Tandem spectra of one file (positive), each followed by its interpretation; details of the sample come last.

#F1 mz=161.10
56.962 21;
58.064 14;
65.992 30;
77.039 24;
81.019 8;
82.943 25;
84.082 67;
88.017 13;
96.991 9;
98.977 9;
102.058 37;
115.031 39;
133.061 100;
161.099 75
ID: Reads as inorganic or metal-containing ion. This scan alone may not settle the call. (p = 0.78). Eluted at 1.4 min.

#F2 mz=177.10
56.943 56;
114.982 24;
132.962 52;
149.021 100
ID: Reads as inorganic or metal-containing ion. This scan alone may not settle the call. (p = 0.78). Eluted at 1.4 min.

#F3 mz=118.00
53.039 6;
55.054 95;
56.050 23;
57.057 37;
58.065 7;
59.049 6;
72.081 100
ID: Reads as inorganic or metal-containing ion. This scan alone may not settle the call. (p = 0.78). Eluted at 1.5 min.

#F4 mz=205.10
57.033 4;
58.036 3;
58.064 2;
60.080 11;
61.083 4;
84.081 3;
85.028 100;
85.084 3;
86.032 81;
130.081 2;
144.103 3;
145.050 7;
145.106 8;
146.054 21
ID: Reads as inorganic or metal-containing ion. This scan alone may not settle the call. (p = 0.78) The spectrum may be mixed. Eluted at 1.5 min.

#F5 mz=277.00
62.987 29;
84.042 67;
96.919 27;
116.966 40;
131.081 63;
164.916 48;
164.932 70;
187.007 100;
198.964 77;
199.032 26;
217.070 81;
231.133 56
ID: Reads as inorganic or metal-containing ion. This scan alone may not settle the call. (p = 0.78). Eluted at 1.5 min.

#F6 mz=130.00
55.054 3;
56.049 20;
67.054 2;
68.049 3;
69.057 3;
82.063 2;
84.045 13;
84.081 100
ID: Reads as inorganic or metal-containing ion. This scan alone may not settle the call. (p = 0.78). Eluted at 1.5 min.

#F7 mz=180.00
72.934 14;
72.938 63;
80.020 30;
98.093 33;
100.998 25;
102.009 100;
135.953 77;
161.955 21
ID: Reads as inorganic or metal-containing ion. This scan alone may not settle the call. (p = 0.78). Eluted at 1.5 min.

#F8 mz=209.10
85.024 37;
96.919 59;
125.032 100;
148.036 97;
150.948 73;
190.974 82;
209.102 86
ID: Reads as inorganic or metal-containing ion. This scan alone may not settle the call. (p = 0.78). Eluted at 1.5 min.

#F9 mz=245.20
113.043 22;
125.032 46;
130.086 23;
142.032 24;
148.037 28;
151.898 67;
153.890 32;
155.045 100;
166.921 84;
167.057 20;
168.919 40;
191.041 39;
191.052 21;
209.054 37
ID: Reads as inorganic or metal-containing ion. This scan alone may not settle the call. (p = 0.78). Eluted at 1.5 min.

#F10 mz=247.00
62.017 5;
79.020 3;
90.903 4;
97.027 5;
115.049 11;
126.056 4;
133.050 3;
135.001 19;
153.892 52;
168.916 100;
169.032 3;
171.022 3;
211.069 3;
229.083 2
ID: Reads as inorganic or metal-containing ion. (p = 0.80). Eluted at 1.5 min.

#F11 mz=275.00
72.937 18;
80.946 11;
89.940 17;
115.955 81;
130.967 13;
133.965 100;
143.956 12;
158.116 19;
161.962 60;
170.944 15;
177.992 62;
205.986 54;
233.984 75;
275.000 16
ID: Reads as inorganic or metal-containing ion. (p = 0.80). Eluted at 1.5 min.

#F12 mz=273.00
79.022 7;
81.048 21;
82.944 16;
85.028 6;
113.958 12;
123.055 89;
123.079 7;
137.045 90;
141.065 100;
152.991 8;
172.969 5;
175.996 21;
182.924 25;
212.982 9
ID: Reads as inorganic or metal-containing ion. This scan alone may not settle the call. (p = 0.78). Eluted at 1.5 min.

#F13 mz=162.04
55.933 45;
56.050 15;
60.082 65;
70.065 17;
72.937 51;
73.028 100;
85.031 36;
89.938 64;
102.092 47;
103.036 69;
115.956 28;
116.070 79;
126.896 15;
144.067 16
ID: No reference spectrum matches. No confident formula. Eluted at 1.5 min.

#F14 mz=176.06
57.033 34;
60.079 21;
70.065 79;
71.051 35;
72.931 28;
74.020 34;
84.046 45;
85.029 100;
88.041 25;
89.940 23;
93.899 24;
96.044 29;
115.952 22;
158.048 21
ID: Reads as inorganic or metal-containing ion. This scan alone may not settle the call. (p = 0.78). Eluted at 1.5 min.

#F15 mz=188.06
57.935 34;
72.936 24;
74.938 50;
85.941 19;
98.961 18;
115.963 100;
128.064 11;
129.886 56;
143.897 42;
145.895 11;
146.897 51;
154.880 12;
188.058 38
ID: Reads as inorganic or metal-containing ion. (p = 0.80). Eluted at 1.5 min.

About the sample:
Sample origin: Mus musculus
Mass spectrometer: ABI Sciex 5600 TripleTOF
Study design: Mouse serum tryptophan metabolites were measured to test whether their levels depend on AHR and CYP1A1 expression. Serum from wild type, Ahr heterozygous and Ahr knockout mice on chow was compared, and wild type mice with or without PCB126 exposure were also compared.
Material: serum
Genotype: Ahr heterozygous (Ahr+/-)
Treatment: none (chow diet)
Sample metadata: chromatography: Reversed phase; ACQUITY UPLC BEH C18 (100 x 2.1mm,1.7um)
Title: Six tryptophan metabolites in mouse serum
